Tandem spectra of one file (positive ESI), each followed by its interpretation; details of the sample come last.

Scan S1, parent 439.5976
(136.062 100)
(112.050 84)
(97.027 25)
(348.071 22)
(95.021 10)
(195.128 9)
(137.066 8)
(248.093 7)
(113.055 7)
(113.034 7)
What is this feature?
Small ions: 113.034 C4H5N2O2+, 112.050 C4H6N3O+. RT = 2.3 min

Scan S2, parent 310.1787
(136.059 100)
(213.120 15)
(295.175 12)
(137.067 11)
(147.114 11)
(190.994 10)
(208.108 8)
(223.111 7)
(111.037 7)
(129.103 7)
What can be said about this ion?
Small ions: 129.103 C6H13N2O+. RT = 2.4 min

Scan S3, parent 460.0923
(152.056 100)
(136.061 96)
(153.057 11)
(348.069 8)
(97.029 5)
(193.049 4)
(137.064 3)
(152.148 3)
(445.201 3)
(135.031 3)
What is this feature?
Small ions: 136.061 C5H6N5+, 97.029 C5H5O2+. RT = 2.4 min

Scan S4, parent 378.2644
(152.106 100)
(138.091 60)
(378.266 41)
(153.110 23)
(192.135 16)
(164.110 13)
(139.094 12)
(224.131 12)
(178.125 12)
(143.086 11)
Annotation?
Candidate ion formulas, none certain: C22H36NO4+ (52% of fragment height). Small ions: 138.091 C8H12NO+. RT = 4.5 min

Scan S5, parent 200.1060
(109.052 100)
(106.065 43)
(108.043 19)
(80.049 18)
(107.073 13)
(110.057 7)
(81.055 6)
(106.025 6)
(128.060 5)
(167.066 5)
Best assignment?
Ion C13H14NO+, likely [M+H]+ of C13H13NO; structure open. Likely class: Benzene and substituted derivatives. This scan alone may not settle the call. RT = 5.4 min

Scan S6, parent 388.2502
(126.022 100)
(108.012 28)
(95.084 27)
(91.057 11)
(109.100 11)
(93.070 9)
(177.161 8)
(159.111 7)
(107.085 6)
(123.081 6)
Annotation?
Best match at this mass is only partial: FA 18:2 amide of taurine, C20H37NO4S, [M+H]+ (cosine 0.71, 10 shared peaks). Small ions: 109.100 C8H13+, 107.085 C8H11+. RT = 6.6 min

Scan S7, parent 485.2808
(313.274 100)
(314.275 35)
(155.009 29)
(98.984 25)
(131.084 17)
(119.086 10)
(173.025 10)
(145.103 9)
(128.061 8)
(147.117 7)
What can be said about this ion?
Small ions: 147.117 C11H15+, 131.084 C10H11+. RT = 6.8 min

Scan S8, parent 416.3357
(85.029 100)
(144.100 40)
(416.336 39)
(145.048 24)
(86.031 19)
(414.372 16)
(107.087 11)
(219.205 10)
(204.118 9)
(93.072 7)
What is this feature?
Best ion formula, uncertain: C23H46NO5+. RT = 6.8 min

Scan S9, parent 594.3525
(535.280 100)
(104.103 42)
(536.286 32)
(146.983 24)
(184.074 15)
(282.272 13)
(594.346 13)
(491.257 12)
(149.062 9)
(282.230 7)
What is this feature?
The ion is C30H54NNaO7P+. This scan alone may not settle the call. RT = 6.9 min

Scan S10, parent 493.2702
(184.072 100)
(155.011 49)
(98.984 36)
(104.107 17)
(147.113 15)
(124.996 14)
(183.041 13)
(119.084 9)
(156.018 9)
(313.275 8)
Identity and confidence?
Small ions: 104.107 C5H14NO+. RT = 7.1 min

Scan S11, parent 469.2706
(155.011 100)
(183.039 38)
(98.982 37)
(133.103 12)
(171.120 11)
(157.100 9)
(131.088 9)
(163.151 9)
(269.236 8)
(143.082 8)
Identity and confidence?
Small ions: 157.100 C12H13+. RT = 7.1 min

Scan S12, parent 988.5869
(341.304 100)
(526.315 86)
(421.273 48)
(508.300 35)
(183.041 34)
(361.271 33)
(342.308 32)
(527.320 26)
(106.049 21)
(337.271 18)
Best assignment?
Small ions: 106.049 C3H8NO3+. RT = 7.2 min

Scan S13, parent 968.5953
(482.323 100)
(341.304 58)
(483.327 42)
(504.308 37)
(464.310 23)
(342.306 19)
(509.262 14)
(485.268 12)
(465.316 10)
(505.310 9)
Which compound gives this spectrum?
Best ion formula, uncertain: C46H93NNaO14P2+. Another ion of the same compound would help confirm this. RT = 7.2 min

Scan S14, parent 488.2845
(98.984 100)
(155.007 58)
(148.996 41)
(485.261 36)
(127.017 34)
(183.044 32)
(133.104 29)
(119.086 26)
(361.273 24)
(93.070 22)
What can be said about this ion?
Small ions: 93.070 C7H9+. RT = 7.2 min

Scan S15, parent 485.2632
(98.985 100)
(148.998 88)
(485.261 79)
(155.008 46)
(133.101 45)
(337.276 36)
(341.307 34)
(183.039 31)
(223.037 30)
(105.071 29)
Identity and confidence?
The ion is C23H43NaO7P+. Another ion of the same compound would help confirm this. RT = 7.3 min

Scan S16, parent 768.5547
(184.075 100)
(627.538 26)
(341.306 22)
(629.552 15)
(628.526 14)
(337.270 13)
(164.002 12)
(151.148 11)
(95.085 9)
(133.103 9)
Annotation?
Main product ions: 184.075 C12H10NO+, 151.148 C11H19+, 95.085 C7H11+. Best ion formula, uncertain: C43H79NO8P+. RT = 9.6 min

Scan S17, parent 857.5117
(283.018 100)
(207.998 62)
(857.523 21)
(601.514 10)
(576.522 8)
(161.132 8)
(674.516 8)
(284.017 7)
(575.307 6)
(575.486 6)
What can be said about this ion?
Peaks explained: 575.486 C33H67O7+, 283.018 C6H13NaO9P+, 161.132 C12H17+. A weak lead: PI 34:2, C43H79O13P, [M+Na]+. RT = 13.2 min

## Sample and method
Sample origin: Mus musculus
Acquired on: maXis
Run details: material: jejunum; treatment: vehicle gavage; background: antibiotic treated (ampicillin, vancomycin, neomycin, metronidazole); extract: methanol-water (7:3); method: C18 reverse phase, ESI positive, maXis Impact HD; health: healthy
Project: Antibiotic Mice All Tissue
Tags: Antibiotics, Bile Acids, Mice tissue
Repository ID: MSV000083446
